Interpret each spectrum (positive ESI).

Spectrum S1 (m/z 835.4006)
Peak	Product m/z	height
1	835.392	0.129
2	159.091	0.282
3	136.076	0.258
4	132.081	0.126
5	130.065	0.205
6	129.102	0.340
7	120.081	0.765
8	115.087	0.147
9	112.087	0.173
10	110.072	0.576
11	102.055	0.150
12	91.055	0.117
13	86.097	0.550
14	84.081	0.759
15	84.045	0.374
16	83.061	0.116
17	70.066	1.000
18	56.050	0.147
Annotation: Small ions: 136.076 C8H10NO+, 132.081 C9H10N+, 130.065 C9H8N+, 129.102 C6H13N2O+, 120.081 C8H10N+, 115.087 C5H11N2O+, 112.087 C5H10N3+, 110.072 C5H8N3+, 102.055 C4H8NO2+, 91.055 C7H7+, 86.097 C5H12N+, 84.081 C5H10N+, 84.045 C4H6NO+, 83.061 C4H7N2+, 70.066 C4H8N+. Formula: undetermined. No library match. Elutes at 331 s.

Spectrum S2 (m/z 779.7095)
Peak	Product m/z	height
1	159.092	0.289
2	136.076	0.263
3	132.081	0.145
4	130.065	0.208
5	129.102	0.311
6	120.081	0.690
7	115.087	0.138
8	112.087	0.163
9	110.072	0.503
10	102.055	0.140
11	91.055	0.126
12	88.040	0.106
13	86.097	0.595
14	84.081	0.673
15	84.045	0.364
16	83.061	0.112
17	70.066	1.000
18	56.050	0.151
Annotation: Small ions: 136.076 C8H10NO+, 132.081 C9H10N+, 130.065 C9H8N+, 129.102 C6H13N2O+, 120.081 C8H10N+, 115.087 C5H11N2O+, 112.087 C5H10N3+, 110.072 C5H8N3+, 102.055 C4H8NO2+, 91.055 C7H7+, 88.040 C3H6NO2+, 86.097 C5H12N+, 84.081 C5H10N+, 84.045 C4H6NO+, 83.061 C4H7N2+, 70.066 C4H8N+. Formula: undetermined. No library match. Elutes at 331 s.

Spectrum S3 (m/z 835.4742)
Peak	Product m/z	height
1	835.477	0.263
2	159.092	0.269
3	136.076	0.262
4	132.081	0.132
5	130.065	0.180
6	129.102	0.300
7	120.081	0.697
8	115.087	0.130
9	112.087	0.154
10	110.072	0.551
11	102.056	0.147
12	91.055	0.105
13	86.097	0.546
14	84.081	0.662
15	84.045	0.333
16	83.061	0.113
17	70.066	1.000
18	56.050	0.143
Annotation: Small ions: 136.076 C8H10NO+, 130.065 C9H8N+, 129.102 C6H13N2O+, 120.081 C8H10N+, 115.087 C5H11N2O+, 112.087 C5H10N3+, 110.072 C5H8N3+, 102.056 C4H8NO2+, 91.055 C7H7+, 86.097 C5H12N+, 84.081 C5H10N+, 84.045 C4H6NO+, 83.061 C4H7N2+, 70.066 C4H8N+. Formula: undetermined. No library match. Elutes at 332 s.

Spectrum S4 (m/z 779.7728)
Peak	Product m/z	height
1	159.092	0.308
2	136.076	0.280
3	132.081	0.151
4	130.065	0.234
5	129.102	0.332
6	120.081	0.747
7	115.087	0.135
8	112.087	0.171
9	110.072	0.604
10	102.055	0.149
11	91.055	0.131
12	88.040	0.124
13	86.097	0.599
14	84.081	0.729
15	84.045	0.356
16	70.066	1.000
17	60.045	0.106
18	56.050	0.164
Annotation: Small ions: 136.076 C8H10NO+, 132.081 C9H10N+, 130.065 C9H8N+, 129.102 C6H13N2O+, 120.081 C8H10N+, 115.087 C5H11N2O+, 112.087 C5H10N3+, 110.072 C5H8N3+, 102.055 C4H8NO2+, 91.055 C7H7+, 88.040 C3H6NO2+, 86.097 C5H12N+, 84.081 C5H10N+, 84.045 C4H6NO+, 70.066 C4H8N+. Formula: undetermined. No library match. Elutes at 332 s.

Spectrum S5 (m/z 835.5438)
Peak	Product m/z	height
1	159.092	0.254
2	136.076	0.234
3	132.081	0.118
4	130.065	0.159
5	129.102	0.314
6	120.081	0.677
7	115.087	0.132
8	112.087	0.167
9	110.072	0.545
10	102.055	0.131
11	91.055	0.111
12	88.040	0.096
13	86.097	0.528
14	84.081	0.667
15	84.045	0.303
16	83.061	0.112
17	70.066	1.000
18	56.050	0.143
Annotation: Small ions: 136.076 C8H10NO+, 132.081 C9H10N+, 130.065 C9H8N+, 129.102 C6H13N2O+, 120.081 C8H10N+, 115.087 C5H11N2O+, 112.087 C5H10N3+, 110.072 C5H8N3+, 102.055 C4H8NO2+, 91.055 C7H7+, 88.040 C3H6NO2+, 86.097 C5H12N+, 84.081 C5H10N+, 84.045 C4H6NO+, 83.061 C4H7N2+, 70.066 C4H8N+. Formula: undetermined. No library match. Elutes at 332 s.

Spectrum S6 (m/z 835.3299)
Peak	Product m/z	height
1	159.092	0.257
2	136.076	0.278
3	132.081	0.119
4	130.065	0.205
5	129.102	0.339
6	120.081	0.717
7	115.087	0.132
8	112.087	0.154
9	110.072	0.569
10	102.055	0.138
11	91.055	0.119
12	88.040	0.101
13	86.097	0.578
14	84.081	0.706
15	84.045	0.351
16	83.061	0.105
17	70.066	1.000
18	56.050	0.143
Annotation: Small ions: 136.076 C8H10NO+, 132.081 C9H10N+, 130.065 C9H8N+, 129.102 C6H13N2O+, 120.081 C8H10N+, 115.087 C5H11N2O+, 112.087 C5H10N3+, 110.072 C5H8N3+, 102.055 C4H8NO2+, 91.055 C7H7+, 88.040 C3H6NO2+, 86.097 C5H12N+, 84.081 C5H10N+, 84.045 C4H6NO+, 83.061 C4H7N2+, 70.066 C4H8N+. Formula: undetermined. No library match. Elutes at 332 s.

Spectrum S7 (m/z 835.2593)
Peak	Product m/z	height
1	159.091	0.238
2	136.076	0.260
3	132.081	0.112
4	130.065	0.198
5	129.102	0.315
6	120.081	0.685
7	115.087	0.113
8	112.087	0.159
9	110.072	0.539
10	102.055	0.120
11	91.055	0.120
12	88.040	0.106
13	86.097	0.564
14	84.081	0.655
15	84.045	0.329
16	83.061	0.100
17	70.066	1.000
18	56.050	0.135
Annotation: Small ions: 136.076 C8H10NO+, 132.081 C9H10N+, 130.065 C9H8N+, 129.102 C6H13N2O+, 120.081 C8H10N+, 115.087 C5H11N2O+, 112.087 C5H10N3+, 110.072 C5H8N3+, 102.055 C4H8NO2+, 91.055 C7H7+, 88.040 C3H6NO2+, 86.097 C5H12N+, 84.081 C5H10N+, 84.045 C4H6NO+, 83.061 C4H7N2+, 70.066 C4H8N+. Formula: undetermined. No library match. Elutes at 332 s.

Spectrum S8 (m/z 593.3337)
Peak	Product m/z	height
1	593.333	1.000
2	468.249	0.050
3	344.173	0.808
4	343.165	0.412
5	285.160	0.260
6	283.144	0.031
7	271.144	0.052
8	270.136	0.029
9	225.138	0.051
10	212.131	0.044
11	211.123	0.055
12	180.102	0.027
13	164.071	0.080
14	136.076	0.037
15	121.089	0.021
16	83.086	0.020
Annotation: C33H45N4O6+; most likely C33H44N4O6 as [M+H]+. No structure assigned. Elutes at 333 s.

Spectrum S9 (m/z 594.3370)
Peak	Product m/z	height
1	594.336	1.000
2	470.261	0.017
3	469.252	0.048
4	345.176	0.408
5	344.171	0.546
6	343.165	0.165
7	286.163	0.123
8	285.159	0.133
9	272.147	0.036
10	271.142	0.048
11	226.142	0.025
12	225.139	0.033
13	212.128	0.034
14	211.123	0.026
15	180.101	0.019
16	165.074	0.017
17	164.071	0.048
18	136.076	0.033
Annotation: Best ion formula, uncertain: C33H45N4O6+. What was isolated is the M+1 isotope of that ion. Elutes at 333 s.

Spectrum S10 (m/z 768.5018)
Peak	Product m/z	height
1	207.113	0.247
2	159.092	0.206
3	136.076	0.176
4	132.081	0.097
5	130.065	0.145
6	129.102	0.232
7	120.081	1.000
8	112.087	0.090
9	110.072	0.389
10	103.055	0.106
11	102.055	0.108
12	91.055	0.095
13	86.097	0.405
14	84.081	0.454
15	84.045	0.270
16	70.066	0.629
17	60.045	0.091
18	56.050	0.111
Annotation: Small ions: 136.076 C8H10NO+, 132.081 C9H10N+, 130.065 C9H8N+, 129.102 C6H13N2O+, 120.081 C8H10N+, 112.087 C5H10N3+, 110.072 C5H8N3+, 103.055 C8H7+, 102.055 C4H8NO2+, 91.055 C7H7+, 86.097 C5H12N+, 84.081 C5H10N+, 84.045 C4H6NO+, 70.066 C4H8N+. Formula: undetermined. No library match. Elutes at 334 s.

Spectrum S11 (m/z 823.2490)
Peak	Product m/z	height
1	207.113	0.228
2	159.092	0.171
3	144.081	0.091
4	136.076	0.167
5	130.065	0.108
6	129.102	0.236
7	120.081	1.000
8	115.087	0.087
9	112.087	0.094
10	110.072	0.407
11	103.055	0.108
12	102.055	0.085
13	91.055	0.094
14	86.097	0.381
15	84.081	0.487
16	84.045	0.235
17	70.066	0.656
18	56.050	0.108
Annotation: Small ions: 159.092 C10H11N2+, 144.081 C10H10N+, 136.076 C8H10NO+, 130.065 C9H8N+, 129.102 C6H13N2O+, 120.081 C8H10N+, 115.087 C5H11N2O+, 112.087 C5H10N3+, 110.072 C5H8N3+, 103.055 C8H7+, 102.055 C4H8NO2+, 91.055 C7H7+, 86.097 C5H12N+, 84.081 C5H10N+, 84.045 C4H6NO+, 70.066 C4H8N+. Formula: undetermined. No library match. Elutes at 334 s.

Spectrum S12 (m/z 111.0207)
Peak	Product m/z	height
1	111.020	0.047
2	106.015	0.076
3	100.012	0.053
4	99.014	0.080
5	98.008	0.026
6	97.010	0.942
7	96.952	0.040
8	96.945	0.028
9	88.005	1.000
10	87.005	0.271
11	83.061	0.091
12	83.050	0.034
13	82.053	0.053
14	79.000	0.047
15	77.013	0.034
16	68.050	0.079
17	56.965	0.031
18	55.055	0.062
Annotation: Formula: undetermined. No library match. Elutes at 336 s.

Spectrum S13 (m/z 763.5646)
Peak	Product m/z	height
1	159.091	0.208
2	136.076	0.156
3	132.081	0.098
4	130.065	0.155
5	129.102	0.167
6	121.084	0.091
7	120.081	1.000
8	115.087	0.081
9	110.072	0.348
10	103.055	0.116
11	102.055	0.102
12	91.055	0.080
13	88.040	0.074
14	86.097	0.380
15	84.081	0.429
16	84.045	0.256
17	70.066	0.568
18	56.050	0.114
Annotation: Small ions: 136.076 C8H10NO+, 132.081 C9H10N+, 130.065 C9H8N+, 129.102 C6H13N2O+, 120.081 C8H10N+, 115.087 C5H11N2O+, 110.072 C5H8N3+, 103.055 C8H7+, 102.055 C4H8NO2+, 91.055 C7H7+, 88.040 C3H6NO2+, 86.097 C5H12N+, 84.081 C5H10N+, 84.045 C4H6NO+, 70.066 C4H8N+. Formula: undetermined. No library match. Elutes at 336 s.

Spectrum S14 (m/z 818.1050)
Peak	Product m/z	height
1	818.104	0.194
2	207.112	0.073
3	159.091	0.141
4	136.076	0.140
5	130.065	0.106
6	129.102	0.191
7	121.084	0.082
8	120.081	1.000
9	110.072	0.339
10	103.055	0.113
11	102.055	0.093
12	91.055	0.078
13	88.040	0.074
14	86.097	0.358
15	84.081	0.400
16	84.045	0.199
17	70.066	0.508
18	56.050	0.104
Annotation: Small ions: 136.076 C8H10NO+, 130.065 C9H8N+, 129.102 C6H13N2O+, 120.081 C8H10N+, 110.072 C5H8N3+, 103.055 C8H7+, 102.055 C4H8NO2+, 91.055 C7H7+, 88.040 C3H6NO2+, 86.097 C5H12N+, 84.081 C5H10N+, 84.045 C4H6NO+, 70.066 C4H8N+. Formula: undetermined. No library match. Elutes at 338 s.

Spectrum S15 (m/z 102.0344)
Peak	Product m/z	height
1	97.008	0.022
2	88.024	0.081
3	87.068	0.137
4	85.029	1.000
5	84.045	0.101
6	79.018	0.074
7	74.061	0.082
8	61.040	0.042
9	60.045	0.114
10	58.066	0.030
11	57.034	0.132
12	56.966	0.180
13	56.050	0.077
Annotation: Formula: undetermined. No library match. Elutes at 340 s.

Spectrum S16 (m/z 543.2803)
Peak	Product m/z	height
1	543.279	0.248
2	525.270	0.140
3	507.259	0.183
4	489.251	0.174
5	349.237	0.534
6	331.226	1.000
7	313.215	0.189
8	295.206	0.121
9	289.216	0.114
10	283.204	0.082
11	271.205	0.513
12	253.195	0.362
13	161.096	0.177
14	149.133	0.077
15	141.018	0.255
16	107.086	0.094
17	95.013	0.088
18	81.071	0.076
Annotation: C27H43O11+; most likely C27H42O11 as [M+H]+. No structure assigned. Elutes at 340 s.

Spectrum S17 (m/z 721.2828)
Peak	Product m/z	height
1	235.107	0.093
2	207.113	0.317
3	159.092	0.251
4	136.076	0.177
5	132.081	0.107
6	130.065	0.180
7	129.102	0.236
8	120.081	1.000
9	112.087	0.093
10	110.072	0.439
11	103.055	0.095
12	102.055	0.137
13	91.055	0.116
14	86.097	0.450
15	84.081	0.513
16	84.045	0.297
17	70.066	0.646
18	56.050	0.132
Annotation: Small ions: 136.076 C8H10NO+, 132.081 C9H10N+, 130.065 C9H8N+, 129.102 C6H13N2O+, 120.081 C8H10N+, 112.087 C5H10N3+, 110.072 C5H8N3+, 103.055 C8H7+, 102.055 C4H8NO2+, 91.055 C7H7+, 86.097 C5H12N+, 84.081 C5H10N+, 84.045 C4H6NO+, 70.066 C4H8N+. Formula: undetermined. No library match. Elutes at 341 s.

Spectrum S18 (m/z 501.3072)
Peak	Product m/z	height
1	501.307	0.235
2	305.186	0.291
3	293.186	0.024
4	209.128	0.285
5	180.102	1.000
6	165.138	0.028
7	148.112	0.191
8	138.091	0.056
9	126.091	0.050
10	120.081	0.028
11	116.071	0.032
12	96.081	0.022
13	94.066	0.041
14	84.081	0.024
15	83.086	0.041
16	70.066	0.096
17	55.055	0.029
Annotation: Small ions: 138.091 C8H12NO+, 126.091 C7H12NO+, 70.066 C4H8N+. Formula: undetermined. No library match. Elutes at 342 s.

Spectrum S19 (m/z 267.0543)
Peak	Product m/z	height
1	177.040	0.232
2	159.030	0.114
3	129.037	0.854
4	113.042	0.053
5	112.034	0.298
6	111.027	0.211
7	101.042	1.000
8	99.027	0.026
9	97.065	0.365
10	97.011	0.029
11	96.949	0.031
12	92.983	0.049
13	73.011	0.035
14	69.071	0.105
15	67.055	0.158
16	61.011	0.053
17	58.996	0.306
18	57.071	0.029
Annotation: Small ions: 159.030 C6H7O5+, 97.065 C6H9O+, 69.071 C5H9+, 67.055 C5H7+. Ranked ion formulas (unconfirmed): C10H11N4O3S+ (73% of fragment height). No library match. Elutes at 343 s.

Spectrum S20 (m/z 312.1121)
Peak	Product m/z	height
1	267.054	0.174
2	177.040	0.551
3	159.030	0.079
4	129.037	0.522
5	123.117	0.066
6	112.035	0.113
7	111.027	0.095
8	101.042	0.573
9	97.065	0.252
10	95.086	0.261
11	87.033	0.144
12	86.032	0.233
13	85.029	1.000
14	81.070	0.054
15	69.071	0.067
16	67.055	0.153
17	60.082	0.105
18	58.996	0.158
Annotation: Best ion formula, uncertain: C11H22NO7S+. Confidence 0.63. Elutes at 344 s.
Fragment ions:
  58.996 = C2H3S+
  60.082 = C3H10N+
  67.055 = C5H7+
  69.071 = C5H9+
  81.070 = C6H9+
  85.029 = C4H5O2+
  95.086 = C7H11+
  97.065 = C6H9O+
  101.042 = C5H9S+
  111.027 = C6H7S+
  123.117 = C9H15+
  129.037 = C6H9OS+
  159.030 = C6H7O5+
  177.040 = C6H9O6+
  267.054 = C9H15O7S+ (loss of C2H7N)

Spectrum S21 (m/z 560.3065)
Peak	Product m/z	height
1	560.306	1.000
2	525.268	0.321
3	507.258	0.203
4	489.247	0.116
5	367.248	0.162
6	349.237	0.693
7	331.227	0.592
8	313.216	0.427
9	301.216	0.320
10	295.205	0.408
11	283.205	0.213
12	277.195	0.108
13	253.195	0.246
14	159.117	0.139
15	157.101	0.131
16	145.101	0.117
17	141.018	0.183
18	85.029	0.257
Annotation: C27H46NO11+; most likely C27H42O11 as [M+NH4]+. No structure assigned. Elutes at 346 s.

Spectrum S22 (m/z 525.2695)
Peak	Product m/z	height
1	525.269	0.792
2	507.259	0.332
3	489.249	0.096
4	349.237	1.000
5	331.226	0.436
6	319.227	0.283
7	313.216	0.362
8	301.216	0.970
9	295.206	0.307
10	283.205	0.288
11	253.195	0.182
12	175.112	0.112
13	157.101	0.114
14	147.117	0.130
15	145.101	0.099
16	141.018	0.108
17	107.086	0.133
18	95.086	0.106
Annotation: C27H41O10+; most likely C27H40O10 as [M+H]+. No structure assigned. Elutes at 346 s.

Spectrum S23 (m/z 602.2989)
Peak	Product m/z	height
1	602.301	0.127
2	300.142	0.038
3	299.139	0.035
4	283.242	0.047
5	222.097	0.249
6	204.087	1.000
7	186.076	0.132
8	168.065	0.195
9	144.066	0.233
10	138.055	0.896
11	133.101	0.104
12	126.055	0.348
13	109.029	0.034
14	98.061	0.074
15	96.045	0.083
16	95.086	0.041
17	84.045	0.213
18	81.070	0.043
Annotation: Best ion formula, uncertain: C29H48NO10S+. Confidence 0.61. Elutes at 347 s.
Fragment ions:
  81.070 = C6H9+
  84.045 = C4H6NO+
  95.086 = C7H11+
  96.045 = C5H6NO+
  98.061 = C5H8NO+
  126.055 = C6H8NO2+
  133.101 = C10H13+
  138.055 = C7H8NO2+
  144.066 = C6H10NO3+
  168.065 = C8H10NO3+
  186.076 = C8H12NO4+
  204.087 = C8H14NO5+
  222.097 = C8H16NO6+
  602.301 = precursor

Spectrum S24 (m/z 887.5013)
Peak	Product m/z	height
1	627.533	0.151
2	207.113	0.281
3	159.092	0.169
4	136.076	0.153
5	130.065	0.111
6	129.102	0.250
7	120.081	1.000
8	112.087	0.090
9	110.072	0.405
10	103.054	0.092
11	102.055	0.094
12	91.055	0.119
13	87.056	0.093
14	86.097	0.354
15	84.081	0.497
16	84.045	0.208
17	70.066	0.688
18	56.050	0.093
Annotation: Small ions: 136.076 C8H10NO+, 130.065 C9H8N+, 129.102 C6H13N2O+, 120.081 C8H10N+, 112.087 C5H10N3+, 110.072 C5H8N3+, 103.054 C8H7+, 102.055 C4H8NO2+, 91.055 C7H7+, 87.056 C3H7N2O+, 86.097 C5H12N+, 84.081 C5H10N+, 84.045 C4H6NO+, 70.066 C4H8N+. Formula: undetermined. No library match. Elutes at 349 s.

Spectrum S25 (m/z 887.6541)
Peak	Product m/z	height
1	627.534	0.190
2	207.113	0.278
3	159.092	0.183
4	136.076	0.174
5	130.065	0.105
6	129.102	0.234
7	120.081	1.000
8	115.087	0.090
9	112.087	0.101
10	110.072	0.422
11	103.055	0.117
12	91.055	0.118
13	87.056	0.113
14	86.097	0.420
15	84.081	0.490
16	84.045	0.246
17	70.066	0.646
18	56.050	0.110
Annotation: Small ions: 159.092 C10H11N2+, 136.076 C8H10NO+, 130.065 C9H8N+, 129.102 C6H13N2O+, 120.081 C8H10N+, 115.087 C5H11N2O+, 112.087 C5H10N3+, 110.072 C5H8N3+, 103.055 C8H7+, 91.055 C7H7+, 87.056 C3H7N2O+, 86.097 C5H12N+, 84.081 C5H10N+, 84.045 C4H6NO+, 70.066 C4H8N+. Formula: undetermined. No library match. Elutes at 350 s.

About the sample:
Source: Homo sapiens
Study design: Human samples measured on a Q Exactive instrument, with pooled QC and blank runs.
Sample metadata: method: Q Exactive
Project: data grenoble-08-06-2020-blabla
Tags: chu
Accession: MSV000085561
